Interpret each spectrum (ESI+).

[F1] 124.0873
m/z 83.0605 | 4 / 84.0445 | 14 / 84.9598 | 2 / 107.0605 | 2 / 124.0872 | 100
Ion formula probably C6H10N3+. It comes off at 6.1 min.

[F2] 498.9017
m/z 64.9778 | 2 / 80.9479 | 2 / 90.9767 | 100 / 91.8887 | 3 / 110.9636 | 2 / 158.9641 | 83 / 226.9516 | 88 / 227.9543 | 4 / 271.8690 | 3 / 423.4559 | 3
Reads as salt cluster ion (C7H3O10F6Na6+). Estimated probability 0.96. It comes off at 6.1 min.

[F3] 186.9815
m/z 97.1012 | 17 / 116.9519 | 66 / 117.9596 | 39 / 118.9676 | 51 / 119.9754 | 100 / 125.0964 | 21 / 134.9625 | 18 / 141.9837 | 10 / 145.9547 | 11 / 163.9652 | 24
Likely inorganic or metal-containing ion. Estimated probability 0.80. It comes off at 6.0 min.

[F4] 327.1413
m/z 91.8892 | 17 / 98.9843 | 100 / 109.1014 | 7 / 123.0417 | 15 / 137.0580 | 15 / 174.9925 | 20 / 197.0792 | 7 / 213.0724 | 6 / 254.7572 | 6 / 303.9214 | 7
Ion formula probably C14H24NaO7+. This spectrum alone may not be enough to confirm it. Estimated probability 0.73. It comes off at 6.1 min.
Peaks: 197.0792 C8H14NaO4+ (loss of C6H10O3) | 137.0580 C6H10NaO2+ (loss of C8H14O5) | 123.0417 C5H8NaO2+ | 109.1014 C8H13+

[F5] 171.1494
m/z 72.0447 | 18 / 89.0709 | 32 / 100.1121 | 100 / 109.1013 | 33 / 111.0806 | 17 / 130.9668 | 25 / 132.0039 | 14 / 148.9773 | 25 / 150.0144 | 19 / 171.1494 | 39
C9H19N2O+; most likely C9H18N2O as [M+H]+. No structure assigned. Estimated probability 0.82. It comes off at 6.0 min.
Peaks: 171.1494 C9H19N2O+ (precursor) | 111.0806 C7H11O+ (loss of C2H8N2) | 109.1013 C8H13+ (loss of CH6N2O) | 100.1121 C6H14N+ (loss of C3H5NO) | 89.0709 C3H9N2O+ (loss of C6H10) | 72.0447 C3H6NO+ (loss of C6H13N)

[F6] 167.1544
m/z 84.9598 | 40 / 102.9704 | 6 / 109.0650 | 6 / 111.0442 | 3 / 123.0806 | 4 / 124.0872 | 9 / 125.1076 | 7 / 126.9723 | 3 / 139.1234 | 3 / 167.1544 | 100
Ion formula probably C10H19N2+. This spectrum alone may not be enough to confirm it. It comes off at 6.1 min.

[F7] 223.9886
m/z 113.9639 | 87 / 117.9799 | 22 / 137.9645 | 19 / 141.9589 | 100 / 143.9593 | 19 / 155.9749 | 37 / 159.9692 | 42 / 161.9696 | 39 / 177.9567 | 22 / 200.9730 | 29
Likely inorganic or metal-containing ion. Estimated probability 0.80. It comes off at 6.0 min.

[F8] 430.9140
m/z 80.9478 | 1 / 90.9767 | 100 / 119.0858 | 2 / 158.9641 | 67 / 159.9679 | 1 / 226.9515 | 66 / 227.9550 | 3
Reads as salt cluster ion (C6H6O12Na7+). Estimated probability 0.84. It comes off at 6.1 min.

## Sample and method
Species: Homo sapiens
Mass spectrometer: Q Exactive
Study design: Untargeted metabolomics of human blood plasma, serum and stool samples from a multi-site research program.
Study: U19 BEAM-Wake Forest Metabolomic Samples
Keywords: Serum, Plasma, Fecal
MassIVE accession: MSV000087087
